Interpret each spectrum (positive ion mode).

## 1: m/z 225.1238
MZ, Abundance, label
54.0338, 5, C3H4N+
55.9343, 8, 
59.0602, 8, C2H7N2+
70.0649, 9, C4H8N+
72.0807, 13, C4H10N+
81.0446, 100, C4H5N2+
83.0853, 6, C6H11+
84.0443, 17, C4H6NO+
86.0599, 9, C4H8NO+
86.0963, 14, C5H12N+
91.0539, 7, C7H7+
107.0602, 15, C6H7N2+
110.0712, 12, 
122.0711, 46, 
123.0791, 18, 
124.0868, 15, 
135.0915, 7, C8H11N2+ (loss of C3H6O3)
137.0231, 13, C7H5O3+ (loss of C4H12N2)
139.0977, 8, 
165.1022, 28, C9H13N2O+ (loss of C2H4O2)
193.1088, 17, 
225.1246, 46, precursor
Annotation: Ion formula probably C11H17N2O3+. The call may need more than this one scan. (p = 0.83). RT = 1.1 min

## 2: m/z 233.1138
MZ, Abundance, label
56.0494, 3, 
58.0650, 100, C3H8N+
84.0442, 69, C4H6NO+
104.0704, 19, C4H10NO2+
125.0712, 3, 
130.0499, 10, C5H8NO3+
142.0861, 4, 
170.0814, 10, C8H12NO3+ (loss of CH5NO2)
Annotation: [M+H]+ of C9H16N2O5, probably gamma-Glutamyl-2-aminobutyric acid, CCC(NC(=O)CCC(N)C(=O)O)C(=O)O. (p = 0.83). RT = 1.2 min.
Ranked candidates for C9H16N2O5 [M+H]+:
- gamma-Glutamyl-2-aminobutyric acid, CCC(NC(=O)CCC(N)C(=O)O)C(=O)O (0.83)
- not listed (0.17)

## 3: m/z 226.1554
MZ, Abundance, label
59.0603, 9, C2H7N2+
70.0650, 80, C4H8N+
81.0446, 100, C4H5N2+
82.0418, 9, 
82.0479, 61, 
83.0602, 9, C4H7N2+
84.0443, 5, C4H6NO+
84.0806, 12, C5H10N+
110.0713, 5, C5H8N3+
122.0712, 29, C6H8N3+
123.0746, 35, 
125.0708, 14, C6H9N2O+
136.0757, 18, C8H10NO+ (loss of C3H10N2O)
138.1026, 8, C7H12N3+ (loss of C4H8O2)
139.0978, 31, 
140.1011, 42, 
141.0856, 5, 
165.0773, 4, 
166.0977, 53, C8H12N3O+ (loss of C3H8O)
180.1325, 17, 
208.0967, 4, 
209.1288, 12, C11H17N2O2+ (loss of NH3)
Annotation: C11H20N3O2+; most likely C11H19N3O2 as [M+H]+. No structure assigned. Class: Carboxylic acids and derivatives. (p = 0.83). RT = 1.2 min

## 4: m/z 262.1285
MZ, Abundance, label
55.9343, 11, 
68.0492, 36, C4H6N+
69.0334, 12, C4H5O+
69.0528, 11, 
70.0649, 42, C4H8N+
71.0683, 15, 
72.0806, 42, C4H10N+
84.0806, 19, C5H10N+
86.0599, 56, C4H8NO+
87.0633, 17, 
98.0601, 14, C5H8NO+
102.0916, 9, C5H12NO+
107.0491, 13, C7H7O+
108.0523, 8, 
114.0549, 26, C5H8NO2+
120.0807, 91, C8H10N+
121.0840, 100, 
136.0762, 19, C8H10NO+
137.0792, 17, 
145.9660, 29, 
216.1229, 12, C10H18NO4+ (loss of CH2O2)
262.1253, 9, precursor
Annotation: Ion formula probably C11H20NO6+. A better scan would help confirm this. (p = 0.75). RT = 1.1 min

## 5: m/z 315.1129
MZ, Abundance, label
70.9948, 4, 
81.0445, 12, C4H5N2+
122.0712, 100, C6H8N3+
123.0790, 4, 
131.0161, 15, C5H7O2S+
138.0661, 5, C6H8N3O+
139.0978, 37, C6H11N4+
140.0819, 5, C6H10N3O+
153.1026, 3, 
167.0931, 10, C7H11N4O+
192.0597, 4, 
210.0701, 25, C9H12N3OS+
220.0784, 7, 
251.0968, 26, C11H15N4OS+ (loss of CH2O2 + H2O)
269.1076, 3, 
Annotation: Ion formula probably C12H19N4O4S+. (p = 0.64). RT = 1.1 min.
Ranked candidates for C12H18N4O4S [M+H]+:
- CC(=C(CCO)S(=O)O)N(C=O)Cc1cnc(C)nc1N (0.12)
- not listed (0.88)

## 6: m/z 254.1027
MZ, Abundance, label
55.0177, 6, C3H3O+
70.0651, 8, C4H8N+
92.0972, 4, 
98.0600, 9, C5H8NO+
125.0709, 12, 
127.0565, 4, 
134.0600, 7, C8H8NO+
136.0759, 11, C8H10NO+
152.0702, 12, C8H10NO2+
154.0737, 5, 
154.0863, 17, C8H12NO2+
160.0762, 5, C10H10NO+ (loss of C2H6O4)
161.0836, 39, C10H11NO+•
164.0707, 5, C9H10NO2+ (loss of C3H6O3)
167.1180, 5, 
178.0866, 14, C10H12NO2+ (loss of C2H4O3)
180.0866, 4, 
187.0792, 4, 
194.1286, 6, 
195.1131, 55, 
208.0973, 90, C11H14NO3+ (loss of CH2O2)
254.1030, 100, precursor
Annotation: Ion formula probably C12H16NO5+. (p = 0.65). RT = 1.1 min

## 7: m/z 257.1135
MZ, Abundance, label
56.0494, 4, 
69.0333, 9, C4H5O+
80.0493, 9, C5H6N+
82.0650, 24, C5H8N+
85.0282, 4, 
96.0443, 4, C5H6NO+
97.0283, 6, C5H5O2+
98.0599, 4, 
108.0443, 100, C6H6NO+
109.0522, 4, 
125.0709, 74, C6H9N2O+
126.0788, 5, 
149.0234, 14, C8H5O3+
240.0873, 19, C11H14NO5+ (loss of NH3)
257.1137, 23, precursor
Annotation: Tentatively 1-(beta-Ribofuranosyl)-1,4-dihydronicotinamide, NC(=O)C1=CN(C2OC(CO)C(O)C2O)C=CC1 (C11H16N2O5, [M+H]+). (p = 0.52). RT = 1.2 min.
Ranked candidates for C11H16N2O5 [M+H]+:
- 1-(beta-Ribofuranosyl)-1,4-dihydronicotinamide, NC(=O)C1=CN(C2OC(CO)C(O)C2O)C=CC1 (0.52)
- not listed (0.48)

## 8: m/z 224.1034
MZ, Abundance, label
55.9343, 7, 
56.0494, 7, C3H6N+
95.0603, 6, C5H7N2+
98.0600, 5, C5H8NO+
105.0447, 14, C6H5N2+
108.0317, 18, C5H4N2O+•
109.0396, 10, C5H5N2O+
121.0637, 7, 
123.0552, 8, C6H7N2O+
132.0559, 10, C7H6N3+ (loss of C3H8O3)
134.0601, 42, C8H8NO+ (loss of C2H6N2O2)
136.0873, 5, C7H10N3+ (loss of C3H4O3)
149.0587, 21, C9H9O2+ (loss of CH5N3O)
151.0503, 18, C7H7N2O2+ (loss of C3H7NO)
152.0707, 43, C8H10NO2+ (loss of C2H4N2O)
160.0759, 6, 
161.0837, 40, 
164.0820, 10, C8H10N3O+ (loss of C2H4O2)
177.0537, 49, 
178.0864, 8, 
192.0771, 100, C9H10N3O2+ (loss of CH4O)
206.0818, 17, 
Annotation: C10H14N3O3+; most likely C10H13N3O3 as [M+H]+. No structure assigned. (p = 0.74). RT = 1.2 min

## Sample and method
Organism: Escherichia coli
Acquired on: Orbitrap ID-X
Sample metadata: extract: butanol; method: Orbitrap ID-X LC-MS/MS
Title: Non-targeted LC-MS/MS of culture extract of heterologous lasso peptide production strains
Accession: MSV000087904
